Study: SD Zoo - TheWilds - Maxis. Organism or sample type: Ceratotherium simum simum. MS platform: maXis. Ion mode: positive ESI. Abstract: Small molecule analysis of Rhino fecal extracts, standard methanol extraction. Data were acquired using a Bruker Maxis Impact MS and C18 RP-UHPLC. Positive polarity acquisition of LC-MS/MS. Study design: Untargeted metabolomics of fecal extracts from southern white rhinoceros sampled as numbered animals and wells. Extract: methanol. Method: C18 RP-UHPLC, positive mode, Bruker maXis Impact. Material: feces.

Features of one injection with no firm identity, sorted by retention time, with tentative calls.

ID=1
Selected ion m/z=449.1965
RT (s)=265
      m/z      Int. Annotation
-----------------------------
 105.0706     0.080   C8H9+
 107.0514     0.064  C7H7O+
 133.0658     1.000  C9H9O+
 134.0700     0.086
 136.0625     0.310
 137.0661     0.084
 138.0555     0.041
 145.0671     0.275 C10H9O+
 147.0812     0.040 C10H11O+
 159.0826     0.044 C11H11O+
 160.0987     0.054
 171.0822     0.137 C12H11O+
 175.0772     0.066 C11H11O2+
 239.1075     0.147 C16H15O2+
 265.1248     0.085 C18H17O2+
 275.1089     0.091 C19H15O2+
 281.1236     0.047
 291.1097     0.059
 293.1158     0.059
 301.1247     0.061 C21H17O2+
 337.1508     0.060
 446.2787     0.050
 447.2521     0.074
$$$$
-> C27H29O6+; most likely C27H28O6 as [M+H]+. No structure assigned.

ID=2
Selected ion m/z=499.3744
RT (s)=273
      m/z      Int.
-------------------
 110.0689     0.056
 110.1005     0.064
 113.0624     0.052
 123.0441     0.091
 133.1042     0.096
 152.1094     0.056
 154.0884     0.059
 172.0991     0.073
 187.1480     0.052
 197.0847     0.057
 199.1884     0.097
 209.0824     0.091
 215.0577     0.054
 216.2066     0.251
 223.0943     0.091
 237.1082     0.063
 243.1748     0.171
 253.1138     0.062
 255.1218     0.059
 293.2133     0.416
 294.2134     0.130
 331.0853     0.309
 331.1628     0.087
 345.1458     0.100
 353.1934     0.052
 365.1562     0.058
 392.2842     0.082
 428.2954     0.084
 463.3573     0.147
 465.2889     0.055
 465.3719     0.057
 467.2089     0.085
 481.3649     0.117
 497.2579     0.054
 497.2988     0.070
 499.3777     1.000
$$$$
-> Composition C27H51N2O6+; not identified further. A better scan would help confirm this.

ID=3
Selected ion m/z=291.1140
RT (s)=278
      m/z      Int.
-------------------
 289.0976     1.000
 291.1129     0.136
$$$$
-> Best ion formula, uncertain: C18H15N2O2+.

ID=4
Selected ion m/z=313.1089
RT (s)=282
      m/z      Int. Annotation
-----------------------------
  79.0572     0.099
  81.0709     0.050   C6H9+
  91.0554     0.068   C7H7+
  93.0705     0.053   C7H9+
  95.0861     0.143  C7H11+
 107.0875     0.113  C8H11+
 109.0628     0.049
 109.0988     0.066
 119.0887     0.083
 121.0633     0.093
 121.1028     0.094
 123.0814     0.068 C8H11O+
 124.9907     0.074
 129.0695     0.058  C10H9+
 131.0874     0.079 C10H11+
 133.1039     0.112
 135.0822     0.055 C9H11O+
 135.1193     0.134
 140.1079     0.070
 147.1204     0.067
 149.1334     0.049
 157.1008     0.051 C12H13+
 159.1183     0.118
 161.1309     0.055
 173.0787     0.051
 180.0890     0.058
 207.0773     0.061
 247.1237     0.070
 253.0863     1.000 C16H13O3+ (loss of C2H4O2)
 254.0863     0.066
 257.1969     0.053
 265.1365     0.065
 269.1059     0.059
 271.0205     0.061
 275.2011     0.121
 305.1255     0.067
$$$$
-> C18H17O5+; most likely C18H16O5 as [M+H]+. No structure assigned.

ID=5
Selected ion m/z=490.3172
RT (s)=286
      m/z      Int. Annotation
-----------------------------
  95.0518     0.019
 113.0595     0.014 C6H9O2+
 123.0401     0.024
 133.0999     0.021
 135.0811     0.027 C9H11O+
 135.1187     0.029 C10H15+
 136.0496     0.015
 137.0945     0.014
 145.1004     0.019
 151.0755     0.017 C9H11O2+
 159.1168     0.043 C12H15+
 161.0981     0.019 C11H13O+
 161.1374     0.021
 165.1342     0.015
 173.1357     0.014
 189.1635     0.018 C14H21+
 191.1100     0.015 C12H15O2+
 197.0797     0.024
 201.1597     0.015
 209.1220     0.043
 213.1236     0.015
 279.1570     0.031
 285.1366     0.018 C14H21O6+
 339.1928     0.016
 340.2670     0.018 C23H34NO+
 358.1213     0.014
 368.2570     0.055
 386.2700     0.095 C24H36NO3+
 387.2713     0.026
 388.2793     0.014
 404.2841     0.102 C24H38NO4+ (loss of C4H6O2)
 471.3259     0.015
 472.3132     0.015 C28H42NO5+ (loss of H2O)
 487.3024     0.037
 488.2968     0.032
 490.3180     1.000 C28H44NO6+ (precursor)
$$$$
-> Best ion formula, uncertain: C28H44NO6+. A better scan would help confirm this.

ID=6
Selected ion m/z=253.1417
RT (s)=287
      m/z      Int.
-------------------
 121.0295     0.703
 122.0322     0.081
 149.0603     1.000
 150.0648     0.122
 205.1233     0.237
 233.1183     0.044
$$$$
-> Composition C12H22NaO4+; not identified further. Another ion of the same compound would help confirm this.

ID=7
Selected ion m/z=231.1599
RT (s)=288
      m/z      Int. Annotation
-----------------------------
  69.0714     0.136   C5H9+
  79.0574     0.154
  81.0704     0.179   C6H9+
  83.0507     0.076  C5H7O+
  83.0872     0.262  C6H11+
  91.0548     0.089   C7H7+
  93.0719     0.349   C7H9+
  94.0746     0.113
  95.0861     0.245  C7H11+
  97.0647     0.156  C6H9O+
  97.1012     0.054  C7H13+
 105.0704     0.073   C8H9+
 107.0858     0.337  C8H11+
 108.0894     0.082
 109.1029     0.071  C8H13+
 111.0807     0.294 C7H11O+
 115.0762     0.063 C6H11O2+
 119.0876     0.054  C9H11+
 121.0298     1.000
 121.1031     0.228  C9H13+
 131.0876     0.130 C10H11+
 133.1021     0.081 C10H13+ (loss of C2H10O4)
 149.0608     0.652
 149.1333     0.760 C11H17+ (loss of CH6O4)
 150.0669     0.075
 150.1381     0.108
 153.0211     0.071
 159.1160     0.118
 167.1442     0.142 C11H19O+ (loss of CH2O2 + H2O)
 205.1262     0.078
 231.1616     0.055 C12H23O4+ (precursor)
$$$$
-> Composition C12H23O4+; not identified further. Likely class: Fatty Acyls.

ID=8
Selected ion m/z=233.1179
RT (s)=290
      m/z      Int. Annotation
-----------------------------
  79.0549     0.056   C6H7+
  83.0867     0.073  C6H11+
  93.0705     0.088   C7H9+
  97.0663     0.105  C6H9O+
 105.0718     0.049   C8H9+
 107.0869     0.100  C8H11+
 121.0290     1.000 C7H5O2+
 122.0313     0.050
 131.0893     0.042
 149.0616     0.948 C9H9O2+ (loss of C5H8O)
 149.1350     0.080 C11H17+ (loss of C3O3)
 150.0601     0.060
 150.1366     0.046
 161.0927     0.051
 177.0946     0.052
 205.1221     0.100 C13H17O2+ (loss of CO)
$$$$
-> Composition C14H17O3+; not identified further. A better scan would help confirm this.

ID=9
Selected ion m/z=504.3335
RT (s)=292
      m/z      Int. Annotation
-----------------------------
  95.0862     0.010  C7H11+
 101.0634     0.011
 109.0629     0.009
 123.0403     0.007
 133.1036     0.008 C10H13+
 145.1015     0.009 C11H13+
 161.0966     0.011 C11H13O+
 165.0547     0.011 C9H9O3+
 171.0365     0.007
 181.0856     0.011 C10H13O3+
 221.1129     0.009
 225.1698     0.008
 235.1387     0.008
 251.1359     0.008
 253.1405     0.008
 259.1505     0.010 C20H19+
 271.1590     0.007
 279.1611     0.007 C16H23O4+
 293.1320     0.007
 368.2633     0.009 C24H34NO2+
 369.2655     0.007 C21H37O5+
 386.2683     0.038
 387.2759     0.014 C21H39O6+
 388.2729     0.017 C20H38NO6+
 395.2046     0.008
 404.2798     0.072 C24H38NO4+
 405.2823     0.012
 484.2874     0.008
 485.2535     0.007
 487.3230     0.010
 501.2916     0.009
 501.3234     0.008
 502.3119     0.012
 502.3546     0.027
 504.3336     1.000 C29H46NO6+ (precursor)
$$$$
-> Best ion formula, uncertain: C29H46NO6+. A better scan would help confirm this.

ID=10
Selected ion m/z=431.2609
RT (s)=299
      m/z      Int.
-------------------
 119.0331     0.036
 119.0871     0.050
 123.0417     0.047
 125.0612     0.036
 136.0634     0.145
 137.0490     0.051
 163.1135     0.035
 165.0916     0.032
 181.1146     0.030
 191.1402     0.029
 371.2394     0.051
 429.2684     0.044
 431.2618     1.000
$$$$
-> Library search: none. Formula: undetermined. Precursor loses C2H4O2 to 371.2394. Small ions: 119.0871 C9H11+.

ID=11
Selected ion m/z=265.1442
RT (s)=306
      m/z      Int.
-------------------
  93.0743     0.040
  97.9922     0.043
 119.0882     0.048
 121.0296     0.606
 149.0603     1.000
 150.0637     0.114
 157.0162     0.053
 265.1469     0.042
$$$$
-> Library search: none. Ranked ion formulas (unconfirmed): C15H21O4+ 0.44.

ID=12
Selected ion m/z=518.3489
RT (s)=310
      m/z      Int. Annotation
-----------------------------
  95.0858     0.031  C7H11+
 121.1044     0.049
 123.0421     0.042
 137.0595     0.068 C8H9O2+
 147.1229     0.031
 149.0576     0.031
 169.0865     0.031 C9H13O3+
 177.1660     0.032 C13H21+
 181.0851     0.054
 191.1082     0.036 C12H15O2+
 197.0789     0.044
 221.0787     0.043
 270.1881     0.029 C18H24NO+
 281.1388     0.031 C15H21O5+
 293.1410     0.035 C16H21O5+
 386.2581     0.030 C20H36NO6+
 500.3395     0.503 C30H46NO5+ (loss of H2O)
 501.3448     0.126
 515.2731     0.032
 515.3412     0.035
 516.3292     0.044
 518.3482     1.000 C30H48NO6+ (precursor)
$$$$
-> Best ion formula, uncertain: C30H48NO6+. A better scan would help confirm this.

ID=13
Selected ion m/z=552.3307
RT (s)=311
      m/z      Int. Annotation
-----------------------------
 109.1037     0.047  C8H13+
 123.0406     0.064
 137.0603     0.066 C8H9O2+
 165.0876     0.032
 209.0820     0.073 C11H13O4+
 251.1253     0.035
 255.1892     0.047
 267.1201     0.035 C21H15+
 273.1545     0.032
 293.1430     0.043
 299.0902     0.072
 323.1417     0.034
 361.2101     0.033
 386.2749     0.039 C24H36NO3+
 404.2778     0.034
 511.3592     0.036
 534.3239     0.314 C33H44NO5+ (loss of H2O)
 535.3290     0.229
 549.3030     0.039
 549.3699     0.055
 550.3727     0.038
 552.3339     1.000 C33H46NO6+ (precursor)
$$$$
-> Best ion formula, uncertain: C33H46NO6+. A better scan would help confirm this.

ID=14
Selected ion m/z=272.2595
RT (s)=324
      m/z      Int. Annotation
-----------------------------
  86.0604     0.087 C4H8NO+
 100.0766     0.219 C5H10NO+
 106.0868     0.049 C4H12NO2+
 118.0877     0.090 C5H12NO2+
 143.0903     0.043
 254.2486     1.000 C16H32NO+ (loss of H2O)
 255.2527     0.207
 256.2611     0.050
 272.2617     0.126 C16H34NO2+ (precursor)
$$$$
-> C16H34NO2+; most likely C16H33NO2 as [M+H]+. No structure assigned.
Ranked candidates for C16H33NO2 [M+H]+: 0.11 CCCCCCCCCCCCN1CCOC(O)C1 (in silico); 0.89 not listed

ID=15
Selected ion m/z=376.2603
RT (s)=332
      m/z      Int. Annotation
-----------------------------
 125.0716     0.024 C6H9N2O+
 126.0555     0.027 C6H8NO2+
 208.1444     0.050 C11H18N3O+
 209.1294     0.189 C11H17N2O2+
 210.1302     0.027
 218.1289     0.096 C12H16N3O+
 219.1147     0.024 C12H15N2O2+
 274.1940     0.014 C16H24N3O+
 275.1764     0.119 C16H23N2O2+ (piece *c1cc(NC(=O)C(C)(C)C)cc(NC(=O)C(C)(C)C)c1)
 276.1761     0.022 C20H22N+
 292.2023     0.262 C16H26N3O2+ (piece *Nc1cc(NC(=O)C(C)(C)C)cc(NC(=O)C(C)(C)C)c1)
 293.1886     0.150 C16H25N2O3+ (loss of C5H9N)
 294.1909     0.034
 302.1868     0.313 C17H24N3O2+ (loss of C4H10O)
 303.1909     0.061
 358.2505     0.037 C21H32N3O2+ (loss of H2O)
 359.2526     0.014
 376.2596     1.000 C21H34N3O3+ (precursor)
$$$$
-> [M+H]+ of C21H33N3O3, probably CC(C)(C)C(=O)Nc1cc(NC(=O)C(C)(C)C)cc(NC(=O)C(C)(C)C)c1. Likely class: Benzene and substituted derivatives.
Ranked candidates for C21H33N3O3 [M+H]+: 0.71 CC(C)(C)C(=O)Nc1cc(NC(=O)C(C)(C)C)cc(NC(=O)C(C)(C)C)c1; 0.29 not listed

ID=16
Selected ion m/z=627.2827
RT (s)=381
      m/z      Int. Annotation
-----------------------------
 109.1014     0.035  C8H13+
 113.0598     0.032 C6H9O2+
 123.0423     0.061
 133.0998     0.038 C5H13N2O2+
 181.0860     0.077
 237.1180     0.034
 267.1247     0.071
 318.2349     0.036
 325.1576     0.041 C19H21N2O3+
 327.1440     0.046 C16H23O7+
 337.1628     0.034 C25H21O+
 351.1764     0.057
 409.2193     0.042
 503.2490     0.037
 519.2551     0.034 C30H35N2O6+
 521.2550     0.078
 539.2648     0.041 C32H35N4O4+ (loss of C3H4O3)
 549.2514     0.084 C33H33N4O4+ (loss of C2H6O3)
 550.2585     0.050
 567.2532     0.055 C34H35N2O6+ (loss of CH4N2O)
 568.2667     0.100
 569.2717     0.033
 577.2509     0.089 C34H33N4O5+ (loss of CH6O2)
 578.2459     0.041
 581.2889     0.035
 595.2610     0.098 C34H35N4O6+ (loss of CH4O)
 597.2783     0.041 C34H37N4O6+ (loss of CH2O)
 609.2701     0.254 C35H37N4O6+ (loss of H2O)
 610.2713     0.096
 611.2805     0.063
 624.0313     0.202
 624.4558     0.035
 625.3013     0.036
 625.4016     0.045
 625.4537     0.034
 627.2832     1.000 C35H39N4O7+ (precursor)
$$$$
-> Best ion formula, uncertain: C35H39N4O7+. A better scan would help confirm this.
Ranked candidates for C35H38N4O7 [M+H]+: 0.10 CCC1c2cc3[nH]c4c(c3C)C(=O)C(O)(C(=O)OC)c4c3nc(cc4[nH]c(cc(n2)C1C)c(C(C)=O)c4C)C(C)C3CCC(=O)O; 0.07 CCC1C2C=c3[nH]c4c(c3C)C(=O)C(O)(C(=O)OC)C=4C3=NC(=Cc4[nH]c(c(C(C)=O)c4C)C=C(N2)C1C)C(C)C3C=CC(=O)O; 0.83 not listed
